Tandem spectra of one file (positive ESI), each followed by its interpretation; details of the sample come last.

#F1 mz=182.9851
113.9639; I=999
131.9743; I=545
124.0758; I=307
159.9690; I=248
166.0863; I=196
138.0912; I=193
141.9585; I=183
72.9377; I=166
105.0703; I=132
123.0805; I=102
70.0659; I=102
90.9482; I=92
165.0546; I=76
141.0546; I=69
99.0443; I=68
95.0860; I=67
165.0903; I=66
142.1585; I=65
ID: Reads as inorganic or metal-containing ion. A better scan would help confirm this. RT 144 s.

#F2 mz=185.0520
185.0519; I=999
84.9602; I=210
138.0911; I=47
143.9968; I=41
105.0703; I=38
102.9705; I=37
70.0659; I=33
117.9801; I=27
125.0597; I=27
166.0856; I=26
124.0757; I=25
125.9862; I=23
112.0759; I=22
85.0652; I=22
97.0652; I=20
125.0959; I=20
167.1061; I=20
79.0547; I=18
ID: By mass alone: 125.0597 C7H9O2+, 124.0757 C7H10NO+, 112.0759 C6H10NO+, 105.0703 C8H9+. RT 145 s.

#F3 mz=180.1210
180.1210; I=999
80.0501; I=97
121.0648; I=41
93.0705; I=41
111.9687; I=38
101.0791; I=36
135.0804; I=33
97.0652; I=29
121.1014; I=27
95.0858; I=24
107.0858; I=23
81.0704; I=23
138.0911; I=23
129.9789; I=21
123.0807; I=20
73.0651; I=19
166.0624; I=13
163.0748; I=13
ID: No annotation. RT 148 s.

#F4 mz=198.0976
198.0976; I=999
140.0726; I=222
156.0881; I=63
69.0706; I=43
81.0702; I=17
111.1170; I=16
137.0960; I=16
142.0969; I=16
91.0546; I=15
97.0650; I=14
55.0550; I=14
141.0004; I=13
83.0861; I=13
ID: Neutral losses: C2H2O to 156.0881. RT 149 s.

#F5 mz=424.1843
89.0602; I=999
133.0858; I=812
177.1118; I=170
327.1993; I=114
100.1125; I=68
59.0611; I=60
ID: Tentatively O=S(=O)(O)OCCOCCOCCOCCOCCOCCOCCO (C14H30O11S, [M+NH4]+). Class: Organic sulfuric acids and derivatives. RT 149 s.
Peak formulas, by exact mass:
  89.0602 C4H9O2+
  133.0858 C6H13O3+
  177.1118 C8H17O4+
Ranked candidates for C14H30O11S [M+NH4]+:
  O=S(=O)(O)OCCOCCOCCOCCOCCOCCOCCO 0.66
  something else 0.34

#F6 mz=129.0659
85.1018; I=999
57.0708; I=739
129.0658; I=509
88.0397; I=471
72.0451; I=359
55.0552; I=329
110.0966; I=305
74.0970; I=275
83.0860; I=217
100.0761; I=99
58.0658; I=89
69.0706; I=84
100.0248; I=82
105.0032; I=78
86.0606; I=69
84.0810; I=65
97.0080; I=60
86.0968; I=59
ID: By mass alone: 88.0397 C3H6NO2+. RT 151 s.

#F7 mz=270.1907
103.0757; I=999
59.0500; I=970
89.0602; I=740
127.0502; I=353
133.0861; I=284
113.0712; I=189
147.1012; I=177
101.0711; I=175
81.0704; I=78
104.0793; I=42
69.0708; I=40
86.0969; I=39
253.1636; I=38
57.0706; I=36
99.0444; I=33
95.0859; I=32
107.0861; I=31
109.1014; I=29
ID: [M+NH4]+ of C11H24O6, probably 2,5,8,11,14-Pentaoxahexadecan-16-ol, COCCOCCOCCOCCOCCO. Class: Organooxygen compounds. RT 152 s.
Peak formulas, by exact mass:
  59.0500 C3H7O+
  69.0708 C5H9+
  81.0704 C6H9+
  89.0602 C4H9O2+
  103.0757 C5H11O2+ from *CCOCCOC
  133.0861 C6H13O3+
  147.1012 C7H15O3+ from *CCOCCOCCOC
Ranked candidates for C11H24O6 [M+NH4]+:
  2,5,8,11,14-Pentaoxahexadecan-16-ol, COCCOCCOCCOCCOCCO 0.85
  something else 0.15

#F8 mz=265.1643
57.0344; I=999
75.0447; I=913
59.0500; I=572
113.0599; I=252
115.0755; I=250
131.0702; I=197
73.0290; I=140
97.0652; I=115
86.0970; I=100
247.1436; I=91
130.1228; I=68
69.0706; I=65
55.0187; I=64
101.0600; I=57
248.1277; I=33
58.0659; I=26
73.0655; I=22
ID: By mass alone: 131.0702 C6H11O3+, 130.1228 C7H16NO+, 115.0755 C6H11O2+, 101.0600 C5H9O2+, 97.0652 C6H9O+. RT 155 s.

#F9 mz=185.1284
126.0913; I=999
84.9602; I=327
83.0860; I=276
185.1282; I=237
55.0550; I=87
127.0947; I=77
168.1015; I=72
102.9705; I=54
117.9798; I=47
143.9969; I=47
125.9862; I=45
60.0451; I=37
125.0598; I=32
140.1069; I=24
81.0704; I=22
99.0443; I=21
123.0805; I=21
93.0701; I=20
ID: Ion C9H17N2O2+, likely [M+H]+ of C9H16N2O2; structure open. RT 155 s.
Peak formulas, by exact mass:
  55.0550 C4H7+
  83.0860 C6H11+
  126.0913 C7H12NO+ (C2H5NO lost)
  168.1015 C9H14NO2+ (NH3 lost)
  185.1282 precursor

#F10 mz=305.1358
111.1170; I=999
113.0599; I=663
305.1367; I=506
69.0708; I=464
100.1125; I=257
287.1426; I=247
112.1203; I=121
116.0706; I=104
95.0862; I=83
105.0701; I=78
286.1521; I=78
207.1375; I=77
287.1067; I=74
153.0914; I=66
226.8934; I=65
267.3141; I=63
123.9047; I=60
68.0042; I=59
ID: Ion C12H26KO6+, likely [M+K]+ of C12H26O6; structure open. This ion alone may not settle the call. RT 156 s.
Peak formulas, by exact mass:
  69.0708 C5H9+
  95.0862 C7H11+
  105.0701 C8H9+
  111.1170 C8H15+
  113.0599 C6H9O2+
  153.0914 C9H13O2+
  305.1367 precursor

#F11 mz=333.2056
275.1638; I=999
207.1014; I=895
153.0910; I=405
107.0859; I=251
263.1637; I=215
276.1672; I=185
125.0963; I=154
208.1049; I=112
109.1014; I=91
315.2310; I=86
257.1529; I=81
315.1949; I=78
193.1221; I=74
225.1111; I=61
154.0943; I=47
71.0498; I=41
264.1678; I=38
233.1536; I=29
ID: Tentatively Cannabichromanon, CCCCCc1cc(O)c2c(c1)OC(C)(C)C(CCC(C)=O)C2=O or a related isomer (C20H28O4, [M+H]+). Class: Benzopyrans. RT 156 s.
Peak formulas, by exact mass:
  71.0498 C4H7O+
  107.0859 C8H11+
  109.1014 C8H13+
  125.0963 C8H13O+
  153.0910 C9H13O2+
  193.1221 C12H17O2+
  207.1014 C12H15O3+
  257.1529 C17H21O2+ (C3H8O2 lost)
  263.1637 C16H23O3+ (C4H6O lost)
  275.1638 C17H23O3+ (C3H6O lost)
  315.1949 C20H27O3+ (H2O lost)
Ranked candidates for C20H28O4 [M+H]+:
  Cannabichromanon, CCCCCc1cc(O)c2c(c1)OC(C)(C)C(CCC(C)=O)C2=O 0.47
  something else 0.53

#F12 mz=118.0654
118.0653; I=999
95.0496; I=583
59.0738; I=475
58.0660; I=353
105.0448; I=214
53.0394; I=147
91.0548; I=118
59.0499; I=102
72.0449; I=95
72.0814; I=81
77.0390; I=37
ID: Ion formula C8H8N+; adduct and structure open. RT 157 s.

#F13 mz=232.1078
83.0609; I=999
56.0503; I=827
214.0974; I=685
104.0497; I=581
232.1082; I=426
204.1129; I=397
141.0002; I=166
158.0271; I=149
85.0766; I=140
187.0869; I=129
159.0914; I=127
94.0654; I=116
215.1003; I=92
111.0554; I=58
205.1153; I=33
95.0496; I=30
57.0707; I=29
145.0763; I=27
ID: [M+H]+ of C12H13N3O2, probably 4-Formylaminoantipyrine, Cc1c(NC=O)c(=O)n(-c2ccccc2)n1C. Class: Azoles. RT 157 s.
Peak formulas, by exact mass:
  56.0503 C3H6N+
  83.0609 C4H7N2+
  85.0766 C4H9N2+
  94.0654 C6H8N+
  104.0497 C7H6N+
  111.0554 C5H7N2O+
  159.0914 C10H11N2+ (C2H3NO2 lost)
  187.0869 C11H11N2O+ (CH3NO lost)
  204.1129 C11H14N3O+ (CO lost)
  214.0974 C12H12N3O+ (H2O lost)
  232.1082 precursor
Ranked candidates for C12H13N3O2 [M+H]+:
  4-Formylaminoantipyrine, Cc1c(NC=O)c(=O)n(-c2ccccc2)n1C 0.83
  something else 0.17

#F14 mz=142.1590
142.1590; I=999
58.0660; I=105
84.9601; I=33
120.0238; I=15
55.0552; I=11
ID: Ion formula probably C9H20N+. This spectrum alone may not be enough to confirm it. RT 158 s.
Peak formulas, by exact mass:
  55.0552 C4H7+ (C5H13N lost)
  58.0660 C3H8N+ (C6H12 lost)
  142.1590 precursor

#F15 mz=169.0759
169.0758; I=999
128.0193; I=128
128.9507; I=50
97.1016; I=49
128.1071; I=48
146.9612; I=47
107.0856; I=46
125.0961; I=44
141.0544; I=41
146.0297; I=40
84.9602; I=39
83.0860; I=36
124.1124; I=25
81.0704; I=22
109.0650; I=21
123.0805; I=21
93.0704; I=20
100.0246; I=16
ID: Unknown. RT 158 s.

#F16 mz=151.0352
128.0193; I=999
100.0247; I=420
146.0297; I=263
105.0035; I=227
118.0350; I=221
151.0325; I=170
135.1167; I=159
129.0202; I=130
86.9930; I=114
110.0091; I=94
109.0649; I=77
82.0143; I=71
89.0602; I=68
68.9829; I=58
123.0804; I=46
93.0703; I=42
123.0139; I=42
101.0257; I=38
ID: Reads as magnesium adduct ion (MgC5H7N2O2+). RT 159 s.

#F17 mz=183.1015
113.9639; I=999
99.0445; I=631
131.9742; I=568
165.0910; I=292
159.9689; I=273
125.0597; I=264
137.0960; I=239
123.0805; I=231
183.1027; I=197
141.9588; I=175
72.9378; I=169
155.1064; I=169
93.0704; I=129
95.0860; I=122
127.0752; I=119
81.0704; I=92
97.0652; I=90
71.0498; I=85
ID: Ion C10H15O3+, likely [M+H]+ of C10H14O3; structure open. RT 160 s.
Peak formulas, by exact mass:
  71.0498 C4H7O+
  81.0704 C6H9+
  93.0704 C7H9+ (C3H6O3 lost)
  95.0860 C7H11+ (C3H4O3 lost)
  97.0652 C6H9O+ (C4H6O2 lost)
  99.0445 C5H7O2+ (C5H8O lost)
  123.0805 C8H11O+ (C2H4O2 lost)
  125.0597 C7H9O2+ (C3H6O lost)
  127.0752 C7H11O2+ (C3H4O lost)
  137.0960 C9H13O+ (CH2O2 lost)
  155.1064 C9H15O2+ (CO lost)
  165.0910 C10H13O2+ (H2O lost)
  183.1027 precursor

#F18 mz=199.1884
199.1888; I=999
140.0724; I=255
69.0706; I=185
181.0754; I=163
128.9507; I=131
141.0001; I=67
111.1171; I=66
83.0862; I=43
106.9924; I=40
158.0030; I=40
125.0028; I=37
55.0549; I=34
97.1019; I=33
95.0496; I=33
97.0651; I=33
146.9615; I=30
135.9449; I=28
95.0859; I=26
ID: No annotation. RT 160 s.

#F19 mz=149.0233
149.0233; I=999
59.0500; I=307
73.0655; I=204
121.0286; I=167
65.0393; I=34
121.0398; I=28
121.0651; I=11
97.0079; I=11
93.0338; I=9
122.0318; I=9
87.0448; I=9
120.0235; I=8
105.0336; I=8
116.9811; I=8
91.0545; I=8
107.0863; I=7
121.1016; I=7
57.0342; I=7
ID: Ion formula C8H5O3+; adduct and structure open. A better scan would help confirm this. RT 161 s.

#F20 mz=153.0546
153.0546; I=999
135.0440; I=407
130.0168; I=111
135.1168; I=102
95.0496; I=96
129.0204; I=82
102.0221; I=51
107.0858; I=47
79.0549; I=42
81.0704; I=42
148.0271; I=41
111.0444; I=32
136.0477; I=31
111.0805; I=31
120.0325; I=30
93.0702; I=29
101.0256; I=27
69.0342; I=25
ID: Ion C8H9O3+, likely [M+H]+ of C8H8O3; structure open. RT 161 s.
Peak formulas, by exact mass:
  69.0342 C4H5O+ (C4H4O2 lost)
  79.0549 C6H7+ (C2H2O3 lost)
  81.0704 C6H9+ (C2O3 lost)
  95.0496 C6H7O+ (C2H2O2 lost)
  111.0444 C6H7O2+ (C2H2O lost)
  135.0440 C8H7O2+ (H2O lost)
  153.0546 precursor

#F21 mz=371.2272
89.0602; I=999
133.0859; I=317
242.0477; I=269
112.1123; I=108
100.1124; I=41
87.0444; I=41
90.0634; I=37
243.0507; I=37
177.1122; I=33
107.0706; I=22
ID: [M+H]+ of C16H34O9, probably Octaethylene glycol, OCCOCCOCCOCCOCCOCCOCCOCCO. Class: Organooxygen compounds. RT 163 s.
Peak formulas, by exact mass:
  87.0444 C4H7O2+
  89.0602 C4H9O2+ from *CCOCCO
  133.0859 C6H13O3+ from *CCOCCOCCO
Ranked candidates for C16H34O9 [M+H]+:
  Octaethylene glycol, OCCOCCOCCOCCOCCOCCOCCOCCO 0.88
  something else 0.12

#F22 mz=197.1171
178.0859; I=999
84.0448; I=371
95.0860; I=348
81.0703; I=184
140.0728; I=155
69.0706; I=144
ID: Ion formula C11H17O3+; adduct and structure open. A better scan would help confirm this. RT 163 s.

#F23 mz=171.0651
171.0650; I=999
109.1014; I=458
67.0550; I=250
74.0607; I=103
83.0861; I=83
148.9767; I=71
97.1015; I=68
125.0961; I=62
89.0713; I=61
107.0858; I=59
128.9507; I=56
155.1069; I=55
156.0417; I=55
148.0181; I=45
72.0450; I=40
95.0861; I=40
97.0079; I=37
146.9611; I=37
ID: Ion C8H11O4+, likely [M+H]+ of C8H10O4; structure open. RT 165 s.

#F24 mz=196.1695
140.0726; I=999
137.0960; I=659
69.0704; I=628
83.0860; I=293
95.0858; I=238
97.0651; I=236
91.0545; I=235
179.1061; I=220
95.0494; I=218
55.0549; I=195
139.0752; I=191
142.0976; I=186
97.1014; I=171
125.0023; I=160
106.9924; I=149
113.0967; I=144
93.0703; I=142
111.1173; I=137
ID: Ion formula probably C12H22NO+. RT 165 s.
Peak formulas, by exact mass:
  55.0549 C4H7+
  69.0704 C5H9+
  83.0860 C6H11+
  91.0545 C7H7+
  93.0703 C7H9+
  95.0494 C6H7O+
  95.0858 C7H11+
  97.0651 C6H9O+ (C6H13N lost)
  97.1014 C7H13+ (C5H9NO lost)
  111.1173 C8H15+ (C4H7NO lost)
  113.0967 C7H13O+ (C5H9N lost)
  137.0960 C9H13O+ (C3H9N lost)

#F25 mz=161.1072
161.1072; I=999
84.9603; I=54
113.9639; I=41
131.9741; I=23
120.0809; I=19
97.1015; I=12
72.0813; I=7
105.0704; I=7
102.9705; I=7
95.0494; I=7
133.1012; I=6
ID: By mass alone: 133.1012 C10H13+, 120.0809 C8H10N+, 105.0704 C8H9+, 97.1015 C7H13+. Often a marker: 120.0809 (phenylalanine immonium); isomers are possible. RT 168 s.

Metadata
Organism listed for the study: Water
Study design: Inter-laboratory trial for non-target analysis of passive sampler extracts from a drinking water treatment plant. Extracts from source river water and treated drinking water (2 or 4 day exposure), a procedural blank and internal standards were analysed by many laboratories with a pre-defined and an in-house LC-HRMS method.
Method: in-house method, reversed-phase LC-HRMS
Material: river water passive sampler extract
Keywords: Network
Accession: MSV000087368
